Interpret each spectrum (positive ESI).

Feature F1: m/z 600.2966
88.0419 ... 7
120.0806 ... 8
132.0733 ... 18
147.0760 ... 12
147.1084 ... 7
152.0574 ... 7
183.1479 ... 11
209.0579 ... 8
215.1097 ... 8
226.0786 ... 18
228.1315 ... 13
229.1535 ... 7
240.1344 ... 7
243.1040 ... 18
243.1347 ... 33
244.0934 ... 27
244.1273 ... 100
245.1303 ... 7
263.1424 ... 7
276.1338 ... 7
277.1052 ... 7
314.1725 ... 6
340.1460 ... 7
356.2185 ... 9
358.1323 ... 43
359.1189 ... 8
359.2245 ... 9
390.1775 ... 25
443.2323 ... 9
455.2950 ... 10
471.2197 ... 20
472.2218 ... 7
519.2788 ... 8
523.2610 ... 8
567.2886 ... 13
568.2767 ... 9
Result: Small ions: 120.0806 C8H10N+. Eluted at 3.4 min.

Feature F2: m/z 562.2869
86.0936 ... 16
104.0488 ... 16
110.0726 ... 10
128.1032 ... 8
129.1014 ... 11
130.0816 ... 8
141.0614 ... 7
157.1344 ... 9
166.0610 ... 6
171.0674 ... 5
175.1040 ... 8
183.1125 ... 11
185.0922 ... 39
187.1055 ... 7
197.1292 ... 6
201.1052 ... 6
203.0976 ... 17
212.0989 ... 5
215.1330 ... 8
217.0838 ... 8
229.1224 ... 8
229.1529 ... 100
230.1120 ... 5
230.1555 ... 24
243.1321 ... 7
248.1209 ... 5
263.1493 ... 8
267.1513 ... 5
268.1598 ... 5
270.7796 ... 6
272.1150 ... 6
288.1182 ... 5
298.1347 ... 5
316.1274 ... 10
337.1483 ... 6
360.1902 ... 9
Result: C24H44N5O8S+; most likely C24H43N5O8S as [M+H]+. No structure assigned. A better scan would help confirm this. (p = 0.85). Eluted at 3.4 min.
Peak formulas, by exact mass: 104.0488: C7H6N+; 129.1014: C6H13N2O+; 171.0674: C6H11N4S+; 183.1125: C9H15N2O2+; 185.0922: C8H13N2O3+; 187.1055: C8H15N2O3+; 197.1292: C15H17+; 201.1052: C9H17N2OS+; 217.0838: C13H13O3+; 229.1529: C11H21N2O3+; 230.1120: C9H16N3O4+; 243.1321: C11H19N2O4+; 268.1598: C8H22N5O5+

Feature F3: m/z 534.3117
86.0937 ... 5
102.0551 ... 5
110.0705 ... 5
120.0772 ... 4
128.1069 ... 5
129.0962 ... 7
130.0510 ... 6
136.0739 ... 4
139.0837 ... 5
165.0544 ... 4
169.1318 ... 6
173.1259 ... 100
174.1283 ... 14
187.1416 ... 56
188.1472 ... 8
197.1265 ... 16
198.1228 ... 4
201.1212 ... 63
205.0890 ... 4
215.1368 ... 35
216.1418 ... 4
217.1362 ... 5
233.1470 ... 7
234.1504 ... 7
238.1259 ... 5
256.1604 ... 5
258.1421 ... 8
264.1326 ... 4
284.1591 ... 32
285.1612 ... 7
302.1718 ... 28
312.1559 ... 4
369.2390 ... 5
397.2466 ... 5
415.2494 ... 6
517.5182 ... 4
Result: Tentative composition C23H44N5O9+. (p = 0.70). Eluted at 3.3 min.
Peak formulas, by exact mass: 102.0551: C4H8NO2+; 110.0705: C5H8N3+; 128.1069: C7H14NO+; 136.0739: C8H10NO+; 165.0544: C9H9O3+; 169.1318: C9H17N2O+; 187.1416: C9H19N2O2+; 197.1265: C10H17N2O2+; 198.1228: C9H16N3O2+; 201.1212: C9H17N2O3+; 215.1368: C10H19N2O3+; 233.1470: C10H21N2O4+; 256.1604: C7H22N5O5+; 258.1421: C11H20N3O4+; 284.1591: C13H22N3O4+; 312.1559: C14H22N3O5+; 415.2494: C19H35N4O6+

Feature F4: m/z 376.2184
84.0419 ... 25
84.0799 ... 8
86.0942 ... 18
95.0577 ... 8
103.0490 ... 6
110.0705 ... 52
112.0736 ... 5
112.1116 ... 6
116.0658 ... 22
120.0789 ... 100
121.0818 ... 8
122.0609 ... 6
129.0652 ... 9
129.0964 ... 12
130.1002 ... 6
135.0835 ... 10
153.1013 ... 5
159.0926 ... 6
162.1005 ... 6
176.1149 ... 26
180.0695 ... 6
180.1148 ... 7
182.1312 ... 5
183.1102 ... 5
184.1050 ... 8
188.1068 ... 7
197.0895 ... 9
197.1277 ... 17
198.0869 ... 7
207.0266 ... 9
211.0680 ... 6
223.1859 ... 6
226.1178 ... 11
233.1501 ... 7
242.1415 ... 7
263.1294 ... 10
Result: Tentative composition C20H30N3O4+. A better scan would help confirm this. (p = 0.64). Eluted at 3.5 min.
Peak formulas, by exact mass: 84.0799: C5H10N+; 86.0942: C5H12N+; 103.0490: C3H7N2O2+; 110.0705: C5H8N3+; 112.1116: C7H14N+; 120.0789: C8H10N+; 129.0652: C5H9N2O2+; 153.1013: C8H13N2O+; 162.1005: C9H12N3+; 183.1102: C9H15N2O2+; 184.1050: C8H14N3O2+; 188.1068: C12H14NO+; 197.0895: C9H13N2O3+; 197.1277: C10H17N2O2+; 211.0680: C9H11N2O4+; 226.1178: C10H16N3O3+
Chance of each structure for C20H29N3O4 [M+H]+: CC(C)C(NC(=O)C1CCN(C(=O)C(N)Cc2ccccc2)CC1)C(=O)O: 7%; Phe-Pro-Ile, CCC(C)C(NC(=O)C1CCCN1C(=O)C(N)Cc1ccccc1)C(=O)O: 5%; not listed: 88%

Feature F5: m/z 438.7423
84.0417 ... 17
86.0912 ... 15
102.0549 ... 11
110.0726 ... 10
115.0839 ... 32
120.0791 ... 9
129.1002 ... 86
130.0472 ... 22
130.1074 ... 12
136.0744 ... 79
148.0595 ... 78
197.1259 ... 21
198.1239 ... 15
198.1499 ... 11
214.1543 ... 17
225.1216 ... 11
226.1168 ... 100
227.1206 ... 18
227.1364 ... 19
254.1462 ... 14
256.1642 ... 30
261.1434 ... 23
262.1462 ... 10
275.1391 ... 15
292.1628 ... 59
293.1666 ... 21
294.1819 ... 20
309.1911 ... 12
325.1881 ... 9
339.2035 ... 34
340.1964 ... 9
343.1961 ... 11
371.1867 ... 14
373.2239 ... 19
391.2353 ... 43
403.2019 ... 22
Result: Small ions: 102.0549 C4H8NO2+. Eluted at 3.4 min.

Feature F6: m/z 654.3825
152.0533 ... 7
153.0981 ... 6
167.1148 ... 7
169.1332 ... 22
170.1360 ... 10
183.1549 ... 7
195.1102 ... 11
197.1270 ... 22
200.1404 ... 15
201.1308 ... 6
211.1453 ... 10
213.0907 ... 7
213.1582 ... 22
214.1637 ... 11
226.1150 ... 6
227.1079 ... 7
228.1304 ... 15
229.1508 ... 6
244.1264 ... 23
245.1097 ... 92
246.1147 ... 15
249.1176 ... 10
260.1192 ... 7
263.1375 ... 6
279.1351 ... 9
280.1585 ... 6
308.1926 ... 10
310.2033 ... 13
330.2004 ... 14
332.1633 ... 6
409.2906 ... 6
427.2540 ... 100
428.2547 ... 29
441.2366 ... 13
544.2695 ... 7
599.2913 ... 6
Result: Tentative composition C31H53N6O9+. What was isolated is the M+1 isotope of that ion. (p = 0.57). Eluted at 3.4 min.

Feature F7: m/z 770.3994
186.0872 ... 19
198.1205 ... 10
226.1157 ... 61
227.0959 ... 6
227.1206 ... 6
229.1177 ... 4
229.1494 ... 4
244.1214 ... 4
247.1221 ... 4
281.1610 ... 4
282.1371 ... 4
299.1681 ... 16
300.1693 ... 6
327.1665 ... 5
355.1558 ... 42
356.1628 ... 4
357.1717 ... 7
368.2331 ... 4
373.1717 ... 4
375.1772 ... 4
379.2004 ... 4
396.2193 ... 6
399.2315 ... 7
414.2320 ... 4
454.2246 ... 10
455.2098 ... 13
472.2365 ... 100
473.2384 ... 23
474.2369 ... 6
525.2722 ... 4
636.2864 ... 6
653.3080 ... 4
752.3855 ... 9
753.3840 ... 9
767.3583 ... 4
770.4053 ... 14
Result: Tentative composition C33H56N9O12+. (p = 0.65). Eluted at 3.3 min.
Peak formulas, by exact mass: 752.3855: C33H54N9O11+ (loss of H2O); 770.4053: precursor

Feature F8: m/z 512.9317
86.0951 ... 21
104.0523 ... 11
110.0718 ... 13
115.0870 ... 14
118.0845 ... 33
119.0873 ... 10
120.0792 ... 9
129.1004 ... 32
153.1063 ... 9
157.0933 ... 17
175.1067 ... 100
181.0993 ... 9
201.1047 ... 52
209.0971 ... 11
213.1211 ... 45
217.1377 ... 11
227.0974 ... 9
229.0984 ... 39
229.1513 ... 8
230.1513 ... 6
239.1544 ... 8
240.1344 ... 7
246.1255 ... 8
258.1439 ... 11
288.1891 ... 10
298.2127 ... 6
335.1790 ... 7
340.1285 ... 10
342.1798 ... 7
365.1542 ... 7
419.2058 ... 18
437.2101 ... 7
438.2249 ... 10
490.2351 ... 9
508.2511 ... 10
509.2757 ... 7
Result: Small ions: 118.0845 C5H12NO2+, 115.0870 C5H11N2O+, 86.0951 C5H12N+. Eluted at 3.4 min.

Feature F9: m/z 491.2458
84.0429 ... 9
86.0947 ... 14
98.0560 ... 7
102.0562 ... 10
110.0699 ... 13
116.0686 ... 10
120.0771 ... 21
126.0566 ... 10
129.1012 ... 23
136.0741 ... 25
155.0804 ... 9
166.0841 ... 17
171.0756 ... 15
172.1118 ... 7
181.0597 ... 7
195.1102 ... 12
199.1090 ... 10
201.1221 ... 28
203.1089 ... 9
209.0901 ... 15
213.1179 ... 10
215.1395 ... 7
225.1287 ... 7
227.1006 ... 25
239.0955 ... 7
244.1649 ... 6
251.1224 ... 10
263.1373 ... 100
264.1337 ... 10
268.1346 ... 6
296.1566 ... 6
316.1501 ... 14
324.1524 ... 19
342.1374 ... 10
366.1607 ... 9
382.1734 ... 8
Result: C24H35N4O7+; most likely C24H34N4O7 as [M+H]+. No structure assigned. A better scan would help confirm this. (p = 0.86). Eluted at 3.3 min.
Peak formulas, by exact mass: 84.0429: C4H6NO+; 86.0947: C5H12N+; 110.0699: C5H8N3+; 116.0686: C5H10NO2+; 129.1012: C6H13N2O+; 136.0741: C8H10NO+; 155.0804: C7H11N2O2+; 166.0841: C9H12NO2+; 171.0756: C7H11N2O3+; 172.1118: C12H14N+; 181.0597: C8H9N2O3+; 195.1102: C10H15N2O2+; 199.1090: C14H15O+; 201.1221: C9H17N2O3+; 209.0901: C10H13N2O3+; 213.1179: C5H17N4O5+; 227.1006: C10H15N2O4+; 239.0955: C6H15N4O6+; 251.1224: C9H19N2O6+; 263.1373: C14H19N2O3+; 268.1346: C10H22NO7+; 296.1566: C14H22N3O4+; 324.1524: C15H22N3O5+; 366.1607: C17H24N3O6+; 382.1734: C21H24N3O4+
Chance of each structure for C24H34N4O7 [M+H]+: CCC(C)C(NC(=O)C(N)CC(=O)O)C(=O)N1CCCC1C(=O)NC(Cc1ccccc1)C(=O)O: 16%; CC(C)C(NC(=O)C(N)CCC(=O)O)C(=O)N1CCCC1C(=O)NC(Cc1ccccc1)C(=O)O (in silico): 6%; not listed: 78%

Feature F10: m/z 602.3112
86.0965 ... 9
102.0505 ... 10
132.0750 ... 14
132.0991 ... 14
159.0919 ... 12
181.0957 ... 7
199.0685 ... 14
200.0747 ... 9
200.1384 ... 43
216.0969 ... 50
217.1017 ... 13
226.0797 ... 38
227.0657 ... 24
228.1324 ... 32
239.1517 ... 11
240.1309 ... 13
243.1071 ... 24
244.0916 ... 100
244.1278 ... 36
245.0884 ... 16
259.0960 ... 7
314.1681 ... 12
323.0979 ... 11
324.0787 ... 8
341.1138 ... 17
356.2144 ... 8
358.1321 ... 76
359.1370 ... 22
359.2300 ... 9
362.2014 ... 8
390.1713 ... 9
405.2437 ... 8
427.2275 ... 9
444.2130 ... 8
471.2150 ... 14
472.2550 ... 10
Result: C25H44N7O10+; most likely C25H43N7O10 as [M+H]+. No structure assigned. A better scan would help confirm this. (p = 0.70). Eluted at 3.5 min.
Peak formulas, by exact mass: 86.0965: C5H12N+; 132.0750: C4H10N3O2+; 159.0919: C10H11N2+; 181.0957: C9H13N2O2+; 199.0685: C8H11N2O4+; 200.1384: C9H18N3O2+; 228.1324: C10H18N3O3+; 239.1517: C16H19N2+; 341.1138: C11H21N2O10+; 359.2300: C21H31N2O3+

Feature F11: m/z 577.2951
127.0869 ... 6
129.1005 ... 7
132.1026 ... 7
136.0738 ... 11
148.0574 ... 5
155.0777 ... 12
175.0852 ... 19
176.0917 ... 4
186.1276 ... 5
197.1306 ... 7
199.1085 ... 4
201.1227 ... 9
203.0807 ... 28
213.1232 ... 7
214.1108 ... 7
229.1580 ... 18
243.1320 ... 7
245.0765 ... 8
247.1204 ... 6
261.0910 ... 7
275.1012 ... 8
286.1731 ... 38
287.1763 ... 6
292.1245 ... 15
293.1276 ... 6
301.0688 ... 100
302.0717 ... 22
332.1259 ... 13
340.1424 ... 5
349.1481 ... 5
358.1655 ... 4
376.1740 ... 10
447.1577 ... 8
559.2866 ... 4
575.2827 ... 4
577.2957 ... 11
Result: C27H41N6O8+; most likely C27H40N6O8 as [M+H]+. No structure assigned. Class: Polypeptides. (p = 0.87). Eluted at 3.3 min.
Peak formulas, by exact mass: 127.0869: C6H11N2O+; 129.1005: C6H13N2O+; 136.0738: C8H10NO+; 175.0852: C10H11N2O+; 186.1276: C13H16N+; 197.1306: C15H17+; 201.1227: C9H17N2O3+; 203.0807: C11H11N2O2+; 213.1232: C10H17N2O3+; 229.1580: C16H21O+; 247.1204: C17H15N2+; 286.1731: C13H24N3O4+; 340.1424: C10H22N5O8+; 349.1481: C16H21N4O5+; 376.1740: C20H26NO6+; 447.1577: C19H23N6O7+; 559.2866: C27H39N6O7+ (loss of H2O); 577.2957: precursor
Chance of each structure for C27H40N6O8 [M+H]+: CC(C)CC(NC(=O)C1CCCN1C(=O)CNC(=O)C(CCC(N)=O)NC(=O)C(N)Cc1ccc(O)cc1)C(=O)O (in silico): 8%; CCC(C)C(NC(=O)C1CCCN1C(=O)CNC(=O)C(CCC(N)=O)NC(=O)C(N)Cc1ccc(O)cc1)C(=O)O (in silico): 3%; not listed: 89%

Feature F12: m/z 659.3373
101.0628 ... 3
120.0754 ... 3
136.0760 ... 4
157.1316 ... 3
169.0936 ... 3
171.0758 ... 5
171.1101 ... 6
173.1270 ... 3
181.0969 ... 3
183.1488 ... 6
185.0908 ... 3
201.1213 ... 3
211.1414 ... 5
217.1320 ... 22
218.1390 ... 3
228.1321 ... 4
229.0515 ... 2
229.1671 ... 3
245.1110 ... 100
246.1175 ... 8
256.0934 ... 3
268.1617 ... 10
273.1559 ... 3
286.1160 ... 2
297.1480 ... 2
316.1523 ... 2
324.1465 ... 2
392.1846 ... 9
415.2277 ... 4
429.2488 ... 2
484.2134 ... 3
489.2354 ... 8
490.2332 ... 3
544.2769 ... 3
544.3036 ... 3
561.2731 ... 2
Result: Likely CC(NC(=O)C(N)C(C)C)C(=O)N1CCCC1C(=O)NC(Cc1ccccc1)C(=O)N1CCCC1C(=O)NC(CCC(=O)O)C(=O)O or a close isomer (C32H46N6O9, [M+H]+). (p = 0.76). Eluted at 3.5 min.
Peak formulas, by exact mass: 171.0758: C7H11N2O3+; 183.1488: C10H19N2O+; 211.1414: C11H19N2O2+; 217.1320: C13H17N2O+; 246.1175: C8H16N5O4+; 489.2354: C29H33N2O5+
Chance of each structure for C32H46N6O9 [M+H]+: CC(NC(=O)C(N)C(C)C)C(=O)N1CCCC1C(=O)NC(Cc1ccccc1)C(=O)N1CCCC1C(=O)NC(CCC(=O)O)C(=O)O: 76%; not listed: 24%

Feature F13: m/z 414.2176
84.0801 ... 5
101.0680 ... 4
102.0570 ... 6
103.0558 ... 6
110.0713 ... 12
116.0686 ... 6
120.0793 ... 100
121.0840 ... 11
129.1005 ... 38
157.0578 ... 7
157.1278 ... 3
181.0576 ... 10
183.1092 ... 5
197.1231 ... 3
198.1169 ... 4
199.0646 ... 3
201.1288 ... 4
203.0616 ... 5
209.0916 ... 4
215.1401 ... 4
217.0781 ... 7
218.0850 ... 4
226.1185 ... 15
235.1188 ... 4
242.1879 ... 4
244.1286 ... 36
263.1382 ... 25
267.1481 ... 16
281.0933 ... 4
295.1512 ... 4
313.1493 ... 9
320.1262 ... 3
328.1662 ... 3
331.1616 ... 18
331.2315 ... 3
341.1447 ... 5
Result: Small ions: 116.0686 C5H10NO2+, 84.0801 C5H10N+. Eluted at 3.5 min.

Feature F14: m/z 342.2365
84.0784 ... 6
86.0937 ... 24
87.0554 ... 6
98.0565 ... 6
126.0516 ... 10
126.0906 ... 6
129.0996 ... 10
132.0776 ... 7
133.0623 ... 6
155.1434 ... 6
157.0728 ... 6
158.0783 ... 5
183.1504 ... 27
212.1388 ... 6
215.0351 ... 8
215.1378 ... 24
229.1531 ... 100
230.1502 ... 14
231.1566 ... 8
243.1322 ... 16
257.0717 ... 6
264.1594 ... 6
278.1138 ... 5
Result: Likely diprotin A, CCC(C)C(N)C(=O)N1CCCC1C(=O)NC(C(=O)O)C(C)CC or a close isomer (C17H31N3O4, [M+H]+). (p = 0.85). Eluted at 3.5 min.
Peak formulas, by exact mass: 87.0554: C3H7N2O+; 126.0906: C7H12NO+; 129.0996: C6H13N2O+; 158.0783: C7H12NO3+; 215.1378: C10H19N2O3+; 229.1531: C11H21N2O3+; 243.1322: C11H19N2O4+ (loss of C6H13N); 264.1594: C15H22NO3+ (loss of C2H10N2O)

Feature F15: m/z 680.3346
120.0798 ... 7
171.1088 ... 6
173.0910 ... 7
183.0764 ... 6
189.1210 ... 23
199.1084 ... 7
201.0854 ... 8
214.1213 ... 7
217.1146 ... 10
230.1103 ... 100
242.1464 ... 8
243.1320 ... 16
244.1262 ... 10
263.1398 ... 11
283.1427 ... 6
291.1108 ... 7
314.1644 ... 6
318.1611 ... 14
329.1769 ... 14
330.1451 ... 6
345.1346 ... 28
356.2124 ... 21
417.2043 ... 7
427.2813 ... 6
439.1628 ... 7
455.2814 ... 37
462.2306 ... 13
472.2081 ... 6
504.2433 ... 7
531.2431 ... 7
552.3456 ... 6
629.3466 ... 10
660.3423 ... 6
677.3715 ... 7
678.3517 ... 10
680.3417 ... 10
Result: Small ions: 120.0798 C8H10N+. Eluted at 3.5 min.

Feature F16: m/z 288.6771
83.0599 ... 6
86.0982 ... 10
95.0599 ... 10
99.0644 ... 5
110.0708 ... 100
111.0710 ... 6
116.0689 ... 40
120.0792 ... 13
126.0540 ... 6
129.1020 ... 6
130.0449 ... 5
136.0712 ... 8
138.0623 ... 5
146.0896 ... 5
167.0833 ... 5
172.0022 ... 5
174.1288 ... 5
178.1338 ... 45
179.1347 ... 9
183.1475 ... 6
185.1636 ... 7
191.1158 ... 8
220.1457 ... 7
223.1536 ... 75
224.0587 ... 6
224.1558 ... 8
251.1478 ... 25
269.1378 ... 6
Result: Small ions: 83.0599 C4H7N2+. Eluted at 3.5 min.

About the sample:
Source: Mus musculus
Acquired on: maXis
Preparation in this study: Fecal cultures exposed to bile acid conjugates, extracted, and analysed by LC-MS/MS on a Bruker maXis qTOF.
Dose: 50 uM
Method: LC-MS maXis
Material: fecal culture
Treatment: Phe-conjugated bile acid
Project: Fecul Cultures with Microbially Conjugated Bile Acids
Tags: Bile acid
